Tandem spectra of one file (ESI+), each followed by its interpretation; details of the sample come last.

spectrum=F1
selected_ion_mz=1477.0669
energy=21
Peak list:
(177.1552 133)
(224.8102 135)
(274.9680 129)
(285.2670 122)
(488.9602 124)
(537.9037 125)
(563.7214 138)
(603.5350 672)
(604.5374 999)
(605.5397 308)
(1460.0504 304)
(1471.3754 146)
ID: Ion formula probably C81H154NO17P2+. The selected precursor is its M+2 isotope peak. RT = 655 s

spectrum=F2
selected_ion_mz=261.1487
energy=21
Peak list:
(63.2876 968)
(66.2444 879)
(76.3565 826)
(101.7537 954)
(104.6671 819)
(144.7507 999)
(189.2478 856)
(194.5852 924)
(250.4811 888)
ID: Ion formula probably C16H21O3+. This scan alone may not settle the call. Much of the strong signal is not assigned to this ion. RT = 660 s

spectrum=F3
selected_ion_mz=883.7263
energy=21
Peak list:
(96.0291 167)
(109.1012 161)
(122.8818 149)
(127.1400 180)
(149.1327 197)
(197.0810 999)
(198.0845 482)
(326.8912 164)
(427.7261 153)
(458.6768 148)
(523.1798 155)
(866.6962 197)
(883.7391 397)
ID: No confident match or formula. RT = 675 s

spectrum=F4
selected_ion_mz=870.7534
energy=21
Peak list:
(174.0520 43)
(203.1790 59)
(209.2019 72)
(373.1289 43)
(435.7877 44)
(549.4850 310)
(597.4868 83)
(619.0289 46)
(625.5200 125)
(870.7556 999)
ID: Composition C55H100NO6+; not identified further. RT = 691 s

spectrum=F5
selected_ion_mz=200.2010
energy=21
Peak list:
(140.1433 324) [C9H18N+ (C3H8O lost)]
(168.1747 9)
(200.2009 999) [precursor]
ID: C12H26NO+; most likely C12H25NO as [M+H]+. No structure assigned. RT = 697 s

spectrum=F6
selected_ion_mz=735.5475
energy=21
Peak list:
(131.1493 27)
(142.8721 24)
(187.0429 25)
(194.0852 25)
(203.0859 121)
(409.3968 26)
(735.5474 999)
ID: Composition C49H76KO2+; not identified further. Another ion of the same compound would help confirm this. RT = 704 s

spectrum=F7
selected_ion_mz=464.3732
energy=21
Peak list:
(74.0964 999) [C4H12N+]
(391.2841 34)
(464.3728 76) [precursor]
ID: Ion formula probably C28H50NO4+. RT = 705 s

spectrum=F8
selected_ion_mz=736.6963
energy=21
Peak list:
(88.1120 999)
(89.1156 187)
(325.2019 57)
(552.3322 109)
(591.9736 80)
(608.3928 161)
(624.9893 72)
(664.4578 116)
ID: Ion formula probably C50H90NO2+. RT = 718 s

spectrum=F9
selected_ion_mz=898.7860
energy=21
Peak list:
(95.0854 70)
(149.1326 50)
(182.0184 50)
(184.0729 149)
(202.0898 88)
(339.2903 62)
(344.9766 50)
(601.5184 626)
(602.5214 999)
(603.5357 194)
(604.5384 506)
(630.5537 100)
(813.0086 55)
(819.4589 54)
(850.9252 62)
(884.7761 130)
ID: Composition C57H104NO6+; not identified further. RT = 723 s

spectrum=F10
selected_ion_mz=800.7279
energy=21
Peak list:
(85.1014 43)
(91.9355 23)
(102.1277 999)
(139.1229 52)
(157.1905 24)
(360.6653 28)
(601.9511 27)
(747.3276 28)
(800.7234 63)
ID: Not annotated. RT = 724 s

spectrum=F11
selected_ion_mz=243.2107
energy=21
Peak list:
(147.1169 37) [C11H15+ (C7H12 lost)]
(177.0141 29)
(243.2108 999) [precursor]
ID: Composition C18H27+; not identified further. This scan alone may not settle the call. RT = 742 s

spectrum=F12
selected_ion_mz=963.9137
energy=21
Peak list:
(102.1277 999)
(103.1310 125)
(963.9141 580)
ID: Ion formula probably C61H120NO6+. The selected precursor is its M+1 isotope peak. RT = 756 s

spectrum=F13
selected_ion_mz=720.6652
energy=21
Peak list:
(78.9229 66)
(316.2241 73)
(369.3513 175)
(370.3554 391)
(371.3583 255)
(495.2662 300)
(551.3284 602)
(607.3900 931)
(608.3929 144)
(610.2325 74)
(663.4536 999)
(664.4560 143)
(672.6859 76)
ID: Ion formula probably C49H86NO2+. This scan alone may not settle the call. Much of the strong signal is not assigned to this ion. RT = 756 s

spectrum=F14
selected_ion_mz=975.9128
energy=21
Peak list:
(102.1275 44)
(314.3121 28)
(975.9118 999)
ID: Ion formula probably C62H120NO6+. The selected precursor is its M+1 isotope peak. RT = 761 s

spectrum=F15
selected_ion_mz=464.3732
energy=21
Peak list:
(74.0964 999) [C4H12N+]
(464.3722 83) [precursor]
ID: Ion formula probably C28H50NO4+. RT = 765 s

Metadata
Source: Homo sapiens; human cytomegalovirus
Instrument: Thermo Orbitrap Exploris 240
Preparation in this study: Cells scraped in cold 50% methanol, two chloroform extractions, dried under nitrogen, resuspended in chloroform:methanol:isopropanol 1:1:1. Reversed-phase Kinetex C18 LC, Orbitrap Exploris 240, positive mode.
This injection: material: cultured primary fibroblast cells; strain: primary human foreskin fibroblasts (HFF); dose: 100 ug/mL; time: 72 hours post infection; method: positive mode, reversed phase C18; treatment: HCMV infection with phosphonoacetic acid
Data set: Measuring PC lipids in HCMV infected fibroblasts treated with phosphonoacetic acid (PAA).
